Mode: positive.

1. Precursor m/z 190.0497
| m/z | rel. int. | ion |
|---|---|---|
| 81.070 | 2 |  |
| 109.065 | 3 |  |
| 137.060 | 12 |  |
| 155.070 | 5 |  |
| 162.055 | 100 | C9H8NO2+ |
| 173.081 | 10 |  |
| 190.050 | 69 | C10H8NO3+ (precursor) |
What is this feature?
[M+H]+ of C10H7NO3; best candidate, uncertain: Kynurenic acid, O=C(O)c1cc(=O)c2ccccc2[nH]1. Confidence 0.63. Eluted at 2.9 min.
Chance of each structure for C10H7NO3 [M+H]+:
  Kynurenic acid, O=C(O)c1cc(=O)c2ccccc2[nH]1 (0.63)
  8-hydroxy-2-quinolinecarboxylic acid, O=C(O)c1ccc2cccc(O)c2n1 (0.06)
  not listed (0.31)

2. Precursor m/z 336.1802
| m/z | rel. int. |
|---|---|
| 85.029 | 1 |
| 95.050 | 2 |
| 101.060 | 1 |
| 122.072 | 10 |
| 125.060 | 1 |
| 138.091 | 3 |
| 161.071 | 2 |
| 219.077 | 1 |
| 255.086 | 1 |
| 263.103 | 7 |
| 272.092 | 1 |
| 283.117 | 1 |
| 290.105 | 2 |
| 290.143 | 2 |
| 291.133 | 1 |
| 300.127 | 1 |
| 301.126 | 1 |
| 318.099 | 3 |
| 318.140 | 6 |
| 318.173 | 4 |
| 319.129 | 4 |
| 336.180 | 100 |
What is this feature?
Best ion formula, uncertain: C18H26NO5+. This spectrum alone may not be enough to confirm it. Eluted at 2.9 min.

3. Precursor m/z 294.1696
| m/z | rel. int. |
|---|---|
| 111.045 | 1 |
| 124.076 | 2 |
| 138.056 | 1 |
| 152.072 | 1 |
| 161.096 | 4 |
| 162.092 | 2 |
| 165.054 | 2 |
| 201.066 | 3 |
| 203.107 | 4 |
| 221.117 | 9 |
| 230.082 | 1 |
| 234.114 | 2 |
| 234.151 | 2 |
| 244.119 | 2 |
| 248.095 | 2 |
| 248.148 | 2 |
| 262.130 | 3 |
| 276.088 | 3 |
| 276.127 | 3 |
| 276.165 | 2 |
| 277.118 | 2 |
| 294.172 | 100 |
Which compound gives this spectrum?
Composition C16H24NO4+; not identified further. Eluted at 1.7 min.

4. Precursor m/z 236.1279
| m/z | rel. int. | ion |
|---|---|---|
| 86.060 | 1 | C4H8NO+ |
| 88.076 | 3 | C4H10NO+ |
| 97.029 | 1 | C5H5O2+ |
| 113.060 | 1 | C6H9O2+ |
| 121.076 | 2 |  |
| 124.076 | 2 | C7H10NO+ |
| 126.055 | 2 | C6H8NO2+ |
| 132.102 | 2 | C6H14NO2+ |
| 138.055 | 1 | C7H8NO2+ |
| 141.055 | 1 | C7H9O3+ |
| 146.081 | 3 | C6H12NO3+ |
| 162.092 | 2 | C10H12NO+ |
| 165.066 | 2 |  |
| 174.091 | 1 | C11H12NO+ |
| 176.106 | 2 | C11H14NO+ |
| 178.086 | 1 | C10H12NO2+ |
| 190.085 | 2 |  |
| 190.121 | 2 |  |
| 192.101 | 2 | C11H14NO2+ |
| 218.080 | 4 |  |
| 218.118 | 7 | C13H16NO2+ |
| 236.128 | 100 | C13H18NO3+ (precursor) |
Identity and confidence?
Likely formula C13H17NO3 ([M+H]+, ion C13H18NO3+). Confidence 0.71. Eluted at 1.4 min.

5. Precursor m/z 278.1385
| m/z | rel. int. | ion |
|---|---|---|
| 99.045 | 2 | C5H7O2+ |
| 124.076 | 2 | C7H10NO+ |
| 126.055 | 2 | C6H8NO2+ |
| 139.075 | 1 | C8H11O2+ |
| 162.091 | 2 | C10H12NO+ |
| 176.094 | 4 |  |
| 192.052 | 2 |  |
| 216.138 | 2 | C14H18NO+ |
| 218.117 | 3 | C13H16NO2+ |
| 225.075 | 2 |  |
| 232.096 | 2 |  |
| 232.133 | 3 | C14H18NO2+ |
| 234.124 | 4 |  |
| 234.149 | 2 | C14H20NO2+ |
| 243.087 | 2 |  |
| 246.112 | 2 | C14H16NO3+ |
| 246.134 | 4 |  |
| 260.093 | 3 |  |
| 260.129 | 7 | C15H18NO3+ |
| 260.165 | 4 |  |
| 261.125 | 2 |  |
| 278.139 | 100 | C15H20NO4+ (precursor) |
Annotation?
Likely formula C15H19NO4 ([M+H]+, ion C15H20NO4+). Confidence 0.81. Eluted at 2.7 min.

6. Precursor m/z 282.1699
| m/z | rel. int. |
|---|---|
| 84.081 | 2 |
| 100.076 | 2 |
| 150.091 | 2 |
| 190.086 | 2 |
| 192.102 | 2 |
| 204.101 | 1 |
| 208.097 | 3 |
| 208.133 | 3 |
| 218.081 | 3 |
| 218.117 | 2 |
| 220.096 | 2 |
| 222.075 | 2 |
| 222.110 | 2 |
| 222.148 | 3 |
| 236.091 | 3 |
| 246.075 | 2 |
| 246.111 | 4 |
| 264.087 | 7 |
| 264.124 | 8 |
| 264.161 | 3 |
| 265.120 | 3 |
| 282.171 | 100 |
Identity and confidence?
Likely formula C15H23NO4 ([M+H]+, ion C15H24NO4+). Eluted at 2.7 min.

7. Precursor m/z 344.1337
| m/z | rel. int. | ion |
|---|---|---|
| 173.096 | 21 | C12H13O+ |
| 189.091 | 23 | C12H13O2+ |
| 191.093 | 25 | C8H15O5+ |
| 217.086 | 29 | C13H13O3+ |
| 218.117 | 25 | C13H16NO2+ |
| 219.101 | 21 | C13H15O3+ |
| 235.098 | 24 |  |
| 245.081 | 26 | C14H13O4+ |
| 245.118 | 22 |  |
| 246.112 | 22 | C14H16NO3+ |
| 262.109 | 21 | C14H16NO4+ |
| 263.092 | 58 | C14H15O5+ |
| 264.123 | 32 | C14H18NO4+ |
| 280.119 | 27 | C14H18NO5+ |
| 281.101 | 59 |  |
| 291.087 | 45 | C15H15O6+ |
| 291.123 | 36 |  |
| 308.113 | 100 | C15H18NO6+ |
| 309.097 | 99 | C15H17O7+ |
| 309.134 | 41 |  |
| 326.124 | 43 | C15H20NO7+ |
| 327.108 | 66 | C15H19O8+ |
Which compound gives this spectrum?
Likely formula C15H21NO8 ([M+H]+, ion C15H22NO8+). Confidence 0.82. Eluted at 2.9 min.

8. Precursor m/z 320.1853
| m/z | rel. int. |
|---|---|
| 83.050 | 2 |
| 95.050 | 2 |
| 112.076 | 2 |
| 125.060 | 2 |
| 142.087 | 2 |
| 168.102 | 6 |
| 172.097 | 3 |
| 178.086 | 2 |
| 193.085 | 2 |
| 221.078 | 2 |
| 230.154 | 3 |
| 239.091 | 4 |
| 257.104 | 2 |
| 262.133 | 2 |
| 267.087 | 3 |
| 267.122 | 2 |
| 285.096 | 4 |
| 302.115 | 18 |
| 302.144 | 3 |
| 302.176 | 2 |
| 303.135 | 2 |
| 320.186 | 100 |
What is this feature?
Composition C18H26NO4+; not identified further. A better scan would help confirm this. Eluted at 3.0 min.

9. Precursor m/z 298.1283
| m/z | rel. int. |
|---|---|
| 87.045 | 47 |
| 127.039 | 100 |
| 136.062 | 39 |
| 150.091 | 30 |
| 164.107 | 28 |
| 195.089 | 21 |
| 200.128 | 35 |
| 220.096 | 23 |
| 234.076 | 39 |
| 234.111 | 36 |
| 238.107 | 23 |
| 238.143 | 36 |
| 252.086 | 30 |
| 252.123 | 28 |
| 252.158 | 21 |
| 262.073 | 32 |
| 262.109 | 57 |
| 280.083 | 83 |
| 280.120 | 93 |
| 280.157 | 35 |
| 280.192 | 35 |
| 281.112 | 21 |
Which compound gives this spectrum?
Composition C14H20NO6+; not identified further. Eluted at 2.6 min.

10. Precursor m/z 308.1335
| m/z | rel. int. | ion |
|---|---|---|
| 75.045 | 4 | C3H7O2+ |
| 83.050 | 2 |  |
| 85.029 | 31 | C4H5O2+ |
| 99.044 | 24 | C5H7O2+ |
| 101.060 | 100 | C5H9O2+ |
| 111.044 | 11 | C6H7O2+ |
| 113.024 | 6 | C5H5O3+ |
| 117.055 | 4 | C5H9O3+ |
| 127.039 | 17 | C6H7O3+ |
| 139.075 | 2 |  |
| 145.049 | 3 |  |
| 147.065 | 4 | C6H11O4+ |
| 157.086 | 16 | C8H13O3+ |
| 163.060 | 6 | C6H11O5+ |
| 173.045 | 9 | C7H9O5+ |
| 185.081 | 4 |  |
| 213.076 | 4 | C10H13O5+ |
| 262.108 | 2 |  |
| 273.097 | 52 | C12H17O7+ |
| 290.104 | 4 |  |
| 290.141 | 3 |  |
| 291.135 | 3 |  |
Which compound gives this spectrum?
Best ion formula, uncertain: C12H22NO8+. Confidence 0.80. Eluted at 2.5 min.

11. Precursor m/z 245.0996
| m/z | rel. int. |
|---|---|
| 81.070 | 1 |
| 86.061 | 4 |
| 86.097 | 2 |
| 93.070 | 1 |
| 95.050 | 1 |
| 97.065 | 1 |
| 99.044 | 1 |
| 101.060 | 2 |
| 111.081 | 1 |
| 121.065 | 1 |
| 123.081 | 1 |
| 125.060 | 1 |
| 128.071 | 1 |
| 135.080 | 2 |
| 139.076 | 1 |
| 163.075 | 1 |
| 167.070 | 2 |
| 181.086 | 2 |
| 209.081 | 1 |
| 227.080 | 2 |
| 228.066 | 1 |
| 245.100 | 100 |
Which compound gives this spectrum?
Small ions: 135.080 C9H11O+, 128.071 C6H10NO2+, 121.065 C8H9O+, 101.060 C5H9O2+, 95.050 C6H7O+, 93.070 C7H9+, 86.097 C5H12N+, 86.061 C4H8NO+, 81.070 C6H9+. No confident formula. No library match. Eluted at 2.8 min.

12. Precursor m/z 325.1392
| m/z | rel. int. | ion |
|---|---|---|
| 162.091 | 4 | C10H12NO+ |
| 168.065 | 5 | C8H10NO3+ |
| 190.087 | 5 | C11H12NO2+ |
| 218.081 | 4 | C12H12NO3+ |
| 235.108 | 4 | C12H15N2O3+ |
| 261.090 | 5 |  |
| 261.126 | 6 |  |
| 262.108 | 4 | C14H16NO4+ |
| 263.103 | 7 | C13H15N2O4+ |
| 263.140 | 4 | C14H19N2O3+ |
| 264.086 | 5 |  |
| 279.096 | 7 |  |
| 279.131 | 8 |  |
| 281.114 | 5 | C13H17N2O5+ |
| 289.082 | 6 |  |
| 289.118 | 11 | C15H17N2O4+ |
| 290.103 | 4 | C15H16NO5+ |
| 307.092 | 20 |  |
| 307.129 | 36 | C15H19N2O5+ |
| 307.168 | 4 |  |
| 308.116 | 5 |  |
| 325.141 | 100 | C15H21N2O6+ (precursor) |
Annotation?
Likely formula C15H20N2O6 ([M+H]+, ion C15H21N2O6+). A better scan would help confirm this. Confidence 0.71. Eluted at 1.5 min.

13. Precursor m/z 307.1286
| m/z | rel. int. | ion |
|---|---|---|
| 83.050 | 1 | C5H7O+ |
| 85.029 | 2 | C4H5O2+ |
| 97.029 | 1 | C5H5O2+ |
| 99.045 | 2 | C5H7O2+ |
| 110.060 | 2 | C6H8NO+ |
| 111.044 | 1 | C6H7O2+ |
| 126.055 | 1 | C6H8NO2+ |
| 137.060 | 1 | C8H9O2+ |
| 162.092 | 2 | C10H12NO+ |
| 203.118 | 1 | C12H15N2O+ |
| 243.112 | 1 | C11H17NO5+• |
| 245.128 | 3 | C14H17N2O2+ |
| 257.114 | 2 | C11H17N2O5+ |
| 261.087 | 1 | C13H13N2O4+ |
| 261.124 | 9 | C14H17N2O3+ |
| 263.140 | 2 | C14H19N2O3+ |
| 263.176 | 7 |  |
| 271.107 | 1 |  |
| 289.082 | 3 |  |
| 289.119 | 8 | C15H17N2O4+ |
| 290.104 | 1 | C15H16NO5+ |
| 307.130 | 100 | C15H19N2O5+ (precursor) |
What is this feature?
Likely formula C15H18N2O5 ([M+H]+, ion C15H19N2O5+). Confidence 0.71. Eluted at 1.1 min.

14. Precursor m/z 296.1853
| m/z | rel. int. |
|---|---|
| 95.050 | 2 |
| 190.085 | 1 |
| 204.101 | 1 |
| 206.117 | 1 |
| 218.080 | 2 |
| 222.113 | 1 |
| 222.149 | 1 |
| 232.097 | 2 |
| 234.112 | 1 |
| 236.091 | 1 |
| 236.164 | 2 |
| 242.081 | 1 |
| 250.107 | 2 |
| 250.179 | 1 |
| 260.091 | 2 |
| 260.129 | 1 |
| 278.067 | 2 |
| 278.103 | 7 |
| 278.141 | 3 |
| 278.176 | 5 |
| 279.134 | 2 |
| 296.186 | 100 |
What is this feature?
Best ion formula, uncertain: C16H26NO4+. Eluted at 2.9 min.

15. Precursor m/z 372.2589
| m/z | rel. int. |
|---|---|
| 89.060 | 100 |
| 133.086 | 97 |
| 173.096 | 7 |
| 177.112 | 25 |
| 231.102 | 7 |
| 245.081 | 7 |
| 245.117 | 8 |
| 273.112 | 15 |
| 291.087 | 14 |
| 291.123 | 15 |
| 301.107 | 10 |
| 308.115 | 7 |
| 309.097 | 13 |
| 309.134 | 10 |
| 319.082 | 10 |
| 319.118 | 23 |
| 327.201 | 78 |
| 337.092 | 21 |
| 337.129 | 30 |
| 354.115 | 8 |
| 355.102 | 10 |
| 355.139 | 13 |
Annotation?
Best ion formula, uncertain: C16H38NO8+. A better scan would help confirm this. Eluted at 3.2 min.

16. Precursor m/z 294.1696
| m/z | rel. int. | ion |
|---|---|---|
| 124.076 | 1 | C7H10NO+ |
| 136.076 | 1 | C8H10NO+ |
| 161.096 | 2 | C11H13O+ |
| 165.054 | 1 | C9H9O3+ |
| 201.066 | 1 |  |
| 203.106 | 2 | C13H15O2+ |
| 204.101 | 1 |  |
| 216.102 | 1 | C13H14NO2+ |
| 220.096 | 1 |  |
| 220.133 | 1 | C13H18NO2+ |
| 221.117 | 4 | C13H17O3+ |
| 230.081 | 1 |  |
| 234.149 | 1 | C14H20NO2+ |
| 248.090 | 1 |  |
| 248.165 | 1 | C15H22NO2+ |
| 249.126 | 1 |  |
| 258.112 | 1 |  |
| 276.088 | 3 |  |
| 276.125 | 5 |  |
| 276.160 | 3 | C16H22NO3+ |
| 277.119 | 2 |  |
| 294.170 | 100 | C16H24NO4+ (precursor) |
What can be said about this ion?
Best ion formula, uncertain: C16H24NO4+. Confidence 0.89. Eluted at 2.3 min.

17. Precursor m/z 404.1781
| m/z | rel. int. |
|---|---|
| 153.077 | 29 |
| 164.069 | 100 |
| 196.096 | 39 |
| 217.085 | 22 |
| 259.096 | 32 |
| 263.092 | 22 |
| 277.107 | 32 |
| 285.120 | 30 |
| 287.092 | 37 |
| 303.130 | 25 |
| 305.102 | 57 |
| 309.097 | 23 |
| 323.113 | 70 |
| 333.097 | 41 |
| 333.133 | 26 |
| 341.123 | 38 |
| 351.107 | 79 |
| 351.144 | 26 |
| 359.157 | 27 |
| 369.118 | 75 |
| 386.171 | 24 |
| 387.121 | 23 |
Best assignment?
Reads as metal adduct ion. Confidence 0.65. Eluted at 3.1 min.

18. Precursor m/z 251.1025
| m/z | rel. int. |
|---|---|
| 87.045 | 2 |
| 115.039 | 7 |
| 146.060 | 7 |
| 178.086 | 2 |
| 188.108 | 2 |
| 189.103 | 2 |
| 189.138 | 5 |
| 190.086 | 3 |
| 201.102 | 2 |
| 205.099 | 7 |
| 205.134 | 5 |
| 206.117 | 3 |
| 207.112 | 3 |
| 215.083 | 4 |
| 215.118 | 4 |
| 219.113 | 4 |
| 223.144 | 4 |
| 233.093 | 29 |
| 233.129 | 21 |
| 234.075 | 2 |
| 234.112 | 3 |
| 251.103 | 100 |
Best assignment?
Composition C12H15N2O4+; not identified further. Eluted at 2.2 min.

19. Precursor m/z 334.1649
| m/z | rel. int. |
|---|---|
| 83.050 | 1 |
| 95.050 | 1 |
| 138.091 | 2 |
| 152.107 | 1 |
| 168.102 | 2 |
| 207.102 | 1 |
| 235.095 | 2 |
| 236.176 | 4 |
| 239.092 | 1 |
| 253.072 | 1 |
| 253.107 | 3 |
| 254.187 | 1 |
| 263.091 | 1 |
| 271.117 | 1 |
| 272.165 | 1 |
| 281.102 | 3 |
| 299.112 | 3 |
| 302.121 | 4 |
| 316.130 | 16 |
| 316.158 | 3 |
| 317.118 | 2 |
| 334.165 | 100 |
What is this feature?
Small ions: 152.107 C9H14NO+, 138.091 C8H12NO+, 95.050 C6H7O+, 83.050 C5H7O+. No confident formula. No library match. Eluted at 3.0 min.

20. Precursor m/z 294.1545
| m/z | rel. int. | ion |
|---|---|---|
| 83.050 | 17 | C5H7O+ |
| 84.081 | 13 | C5H10N+ |
| 85.029 | 11 | C4H5O2+ |
| 111.044 | 17 | C6H7O2+ |
| 120.081 | 18 | C8H10N+ |
| 124.076 | 20 | C7H10NO+ |
| 128.071 | 11 | C6H10NO2+ |
| 134.060 | 21 | C8H8NO+ |
| 138.055 | 17 | C7H8NO2+ |
| 139.039 | 11 | C7H7O3+ |
| 144.066 | 11 | C6H10NO3+ |
| 161.096 | 15 | C11H13O+ |
| 165.054 | 11 | C9H9O3+ |
| 168.102 | 21 | C9H14NO2+ |
| 184.097 | 11 | C9H14NO3+ |
| 203.106 | 17 |  |
| 212.091 | 15 |  |
| 221.117 | 50 |  |
| 226.107 | 12 | C11H16NO4+ |
| 244.118 | 36 | C11H18NO5+ |
| 262.129 | 100 | C11H20NO6+ |
| 276.090 | 13 |  |
What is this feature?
Likely formula C12H23NO7 ([M+H]+, ion C12H24NO7+). Confidence 0.74. Eluted at 1.2 min.

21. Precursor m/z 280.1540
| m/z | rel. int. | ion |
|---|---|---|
| 99.045 | 6 | C5H7O2+ |
| 101.060 | 7 | C5H9O2+ |
| 138.128 | 4 | C9H16N+ |
| 164.144 | 2 | C11H18N+ |
| 192.101 | 2 |  |
| 202.087 | 2 | C12H12NO2+ |
| 206.117 | 2 |  |
| 216.101 | 3 | C13H14NO2+ |
| 218.117 | 2 | C13H16NO2+ |
| 220.097 | 2 | C12H14NO3+ |
| 220.132 | 3 |  |
| 222.113 | 3 | C12H16NO3+ |
| 234.112 | 4 |  |
| 234.148 | 3 |  |
| 244.096 | 2 |  |
| 245.102 | 3 |  |
| 262.072 | 3 |  |
| 262.108 | 11 |  |
| 262.146 | 5 |  |
| 262.181 | 2 |  |
| 263.106 | 3 |  |
| 280.155 | 100 | C15H22NO4+ (precursor) |
Annotation?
Best ion formula, uncertain: C15H22NO4+. Confidence 0.80. Eluted at 2.3 min.

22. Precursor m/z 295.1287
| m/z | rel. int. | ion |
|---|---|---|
| 86.097 | 12 | C5H12N+ |
| 120.081 | 5 | C8H10N+ |
| 123.080 | 5 | C8H11O+ |
| 161.096 | 5 | C11H13O+ |
| 166.086 | 5 | C9H12NO2+ |
| 203.104 | 4 |  |
| 231.116 | 10 |  |
| 232.097 | 7 | C13H14NO3+ |
| 233.093 | 7 | C12H13N2O3+ |
| 233.129 | 6 | C13H17N2O2+ |
| 235.110 | 6 |  |
| 249.123 | 13 |  |
| 250.106 | 6 |  |
| 251.139 | 4 | C13H19N2O3+ |
| 259.107 | 6 |  |
| 260.091 | 5 | C14H14NO4+ |
| 263.103 | 5 | C13H15N2O4+ |
| 277.082 | 8 |  |
| 277.119 | 42 | C14H17N2O4+ |
| 277.155 | 14 |  |
| 278.103 | 9 | C14H16NO5+ |
| 295.130 | 100 | C14H19N2O5+ (precursor) |
Identity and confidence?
Likely formula C14H18N2O5 ([M+H]+, ion C14H19N2O5+). Confidence 0.77. Eluted at 2.8 min.

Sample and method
Source given for the study: environmental samples
Instrument: Q Exactive
Sample metadata: storage ph: 2; treatment: xenobiotic mix spike; dose: 10 ng; time: 20 h; material: seawater extracted on PPL resin; setting: coastal seawater pier
Dataset: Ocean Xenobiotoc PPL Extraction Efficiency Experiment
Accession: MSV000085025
